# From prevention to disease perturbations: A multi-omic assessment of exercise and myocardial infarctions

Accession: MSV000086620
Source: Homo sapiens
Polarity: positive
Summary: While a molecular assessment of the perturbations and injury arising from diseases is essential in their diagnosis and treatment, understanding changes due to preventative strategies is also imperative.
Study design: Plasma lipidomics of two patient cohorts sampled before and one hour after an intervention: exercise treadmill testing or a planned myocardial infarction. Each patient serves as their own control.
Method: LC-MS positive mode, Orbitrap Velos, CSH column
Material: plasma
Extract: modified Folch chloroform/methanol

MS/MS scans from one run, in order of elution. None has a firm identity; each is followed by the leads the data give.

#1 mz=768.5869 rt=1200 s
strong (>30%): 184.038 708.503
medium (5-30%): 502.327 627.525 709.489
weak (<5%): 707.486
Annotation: Ion formula probably C44H83NO7P+.

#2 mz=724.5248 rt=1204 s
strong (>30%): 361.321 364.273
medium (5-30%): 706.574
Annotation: Ion formula probably C41H75NO7P+. A better scan would help confirm this.

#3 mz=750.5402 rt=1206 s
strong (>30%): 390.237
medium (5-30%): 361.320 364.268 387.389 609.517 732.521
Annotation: Ion formula probably C43H77NO7P+. A better scan would help confirm this.

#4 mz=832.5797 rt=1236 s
strong (>30%): 146.982 [C2H5NaO4P+] 649.516
medium (5-30%): 184.073 341.305 [C21H41O3+] 627.534 773.507 [C43H75NaO8P+ (C3H9N lost)]
weak (<5%): 489.237 [C25H39NaO6P+] 832.581 [precursor]
Annotation: Tentatively the lipid PC 38:4 (C46H84NO8P, [M+Na]+).

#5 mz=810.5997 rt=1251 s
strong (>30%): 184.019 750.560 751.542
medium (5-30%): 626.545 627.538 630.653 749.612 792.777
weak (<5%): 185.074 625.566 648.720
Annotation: The ion is C46H85NO8P+. A better scan would help confirm this. Much of the strong signal is not assigned to this ion.

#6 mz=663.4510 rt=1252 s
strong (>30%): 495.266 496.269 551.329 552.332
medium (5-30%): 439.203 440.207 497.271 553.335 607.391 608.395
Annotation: The ion is C42H64O4P+.

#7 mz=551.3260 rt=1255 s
strong (>30%): 439.203 [C26H32O4P+] 495.266 [C30H40O4P+ (C4H8 lost)] 496.269
medium (5-30%): 383.141 [C22H24O4P+] 440.207 551.329 [precursor]
weak (<5%): 384.144
Annotation: Likely formula C34H47O4P ([M+H]+, ion C34H48O4P+).
Structure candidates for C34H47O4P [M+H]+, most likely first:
bis(2,4-ditert-butylphenyl) phenyl phosphate, CC(C)(C)c1ccc(OP(=O)(Oc2ccccc2)Oc2ccc(C(C)(C)C)cc2C(C)(C)C)c(C(C)(C)C)c1 (28%)
CC(C)(C)c1ccc(OP(=O)(Oc2ccc(C(C)(C)C)cc2)Oc2ccc(C(C)(C)C)cc2C(C)(C)C)cc1 (in silico) (3%)
none of these (69%)

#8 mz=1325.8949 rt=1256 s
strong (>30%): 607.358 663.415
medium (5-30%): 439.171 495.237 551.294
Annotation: Ion formula probably C84H127O8P2+. Another ion of the same compound would help confirm this. Much of the strong signal is not assigned to this ion.

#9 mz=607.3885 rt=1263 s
strong (>30%): 495.265 [C30H40O4P+]
medium (5-30%): 439.203 [C26H32O4P+] 551.328 [C34H48O4P+ (C4H8 lost)]
Annotation: Likely formula C38H55O4P ([M+H]+, ion C38H56O4P+).
Structure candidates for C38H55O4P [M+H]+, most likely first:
CC(C)(C)c1ccc(OP(=O)(Oc2ccc(C(C)(C)C)cc2C(C)(C)C)Oc2ccc(C(C)(C)C)cc2C(C)(C)C)cc1 (in silico) (16%)
(2-tert-butylphenyl) bis(2,4-ditert-butylphenyl) phosphate, CC(C)(C)c1ccc(OP(=O)(Oc2ccccc2C(C)(C)C)Oc2ccc(C(C)(C)C)cc2C(C)(C)C)c(C(C)(C)C)c1 (4%)
none of these (80%)

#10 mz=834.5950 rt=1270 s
strong (>30%): 146.982 [C2H5NaO4P+] 651.532 775.525 [C43H77NaO8P+ (C3H9N lost)]
medium (5-30%): 184.074 629.551 [C41H73O4+] 630.555 652.536 776.529 834.599 [precursor]
weak (<5%): 491.254 [C25H41NaO6P+]
Annotation: Ion formula probably C46H86NNaO8P+. Class: Glycerophospholipids.

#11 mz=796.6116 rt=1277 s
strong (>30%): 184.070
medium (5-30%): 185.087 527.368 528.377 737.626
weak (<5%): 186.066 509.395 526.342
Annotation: Ion formula probably C46H85NO7P+. The selected precursor is its M+2 isotope peak.

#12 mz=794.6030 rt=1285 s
strong (>30%): 184.050 734.610 735.570 [C44H80O6P+ (C2H5NO lost)]
medium (5-30%): 526.346 653.604
weak (<5%): 611.635
Annotation: Ion formula probably C46H85NO7P+. A better scan would help confirm this.

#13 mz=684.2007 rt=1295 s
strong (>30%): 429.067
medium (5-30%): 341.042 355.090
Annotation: Likely siloxane background ion. A better scan would help confirm this.

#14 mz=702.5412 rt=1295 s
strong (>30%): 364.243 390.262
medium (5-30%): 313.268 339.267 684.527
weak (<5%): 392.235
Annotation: Ion formula probably C39H77NO7P+. A better scan would help confirm this.

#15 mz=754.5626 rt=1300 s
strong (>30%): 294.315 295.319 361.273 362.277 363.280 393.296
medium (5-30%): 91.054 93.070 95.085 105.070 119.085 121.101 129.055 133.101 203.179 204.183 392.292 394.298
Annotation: Fragments with one fitting formula: 133.101 C10H13+, 129.055 C6H9O3+, 121.101 C9H13+, 119.085 C9H11+, 105.070 C8H9+, 95.085 C7H11+, 93.070 C7H9+, 91.054 C7H7+. No confident formula. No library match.

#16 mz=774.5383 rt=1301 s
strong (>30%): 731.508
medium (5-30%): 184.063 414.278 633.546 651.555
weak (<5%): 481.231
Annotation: Ion formula probably C43H78NNaO7P+. A better scan would help confirm this. Much of the strong signal is not assigned to this ion.

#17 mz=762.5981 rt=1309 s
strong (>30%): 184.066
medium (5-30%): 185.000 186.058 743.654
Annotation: The ion is C42H85NO8P+.

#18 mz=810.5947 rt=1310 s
strong (>30%): 146.982 [C2H5NaO4P+] 184.073 605.550 627.531 628.535
medium (5-30%): 467.253 [C23H41NaO6P+] 606.554 751.523 [C41H77NaO8P+ (C3H9N lost)] 752.528 810.598 [precursor]
Annotation: The ion is C44H86NNaO8P+. A better scan would help confirm this.

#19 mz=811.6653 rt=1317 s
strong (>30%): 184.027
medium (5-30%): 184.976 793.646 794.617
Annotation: Ion formula probably C47H92N2O6P+. A better scan would help confirm this.

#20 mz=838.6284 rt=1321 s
strong (>30%): 184.013 778.546 [C45H79O8P+•]
medium (5-30%): 654.523 [C38H73NO5P+] 655.541 777.538 779.516
Annotation: Likely formula C48H88NO8P ([M+H]+, ion C48H89NO8P+).

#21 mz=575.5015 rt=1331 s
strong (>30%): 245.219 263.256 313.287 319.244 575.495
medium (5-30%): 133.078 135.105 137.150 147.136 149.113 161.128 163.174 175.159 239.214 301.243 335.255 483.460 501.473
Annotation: The ion is C37H67O4+. A better scan would help confirm this. Much of the strong signal is not assigned to this ion.

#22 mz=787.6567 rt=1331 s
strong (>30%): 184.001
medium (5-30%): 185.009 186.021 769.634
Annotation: Ion formula probably C45H90N2O6P+. The selected precursor is its M+2 isotope peak.

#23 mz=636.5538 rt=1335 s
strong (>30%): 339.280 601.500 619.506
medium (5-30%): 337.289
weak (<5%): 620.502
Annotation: The ion is C39H74NO5+. A better scan would help confirm this. Much of the strong signal is not assigned to this ion.

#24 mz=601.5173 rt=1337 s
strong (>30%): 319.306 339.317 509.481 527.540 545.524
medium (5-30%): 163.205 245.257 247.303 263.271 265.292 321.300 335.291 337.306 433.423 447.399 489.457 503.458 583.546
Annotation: Ion formula probably C39H69O4+. A better scan would help confirm this. Much of the strong signal is not assigned to this ion.

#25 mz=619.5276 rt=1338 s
strong (>30%): 527.482 [C36H63O2+ (C3H8O3 lost)] 545.493 [C36H65O3+ (C3H6O2 lost)] 601.519 [C39H69O4+ (H2O lost)] 619.529 [precursor]
medium (5-30%): 95.085 [C7H11+] 97.101 [C7H13+] 109.101 [C8H13+] 111.117 [C8H15+] 121.101 [C9H13+] 123.117 [C9H15+] 135.117 [C10H15+] 137.132 [C10H17+] 149.132 [C11H17+] 263.237 [C18H31O+] 509.471 [C36H61O+] 528.485 546.496 602.523
Annotation: Likely formula C39H70O5 ([M+H]+, ion C39H71O5+).
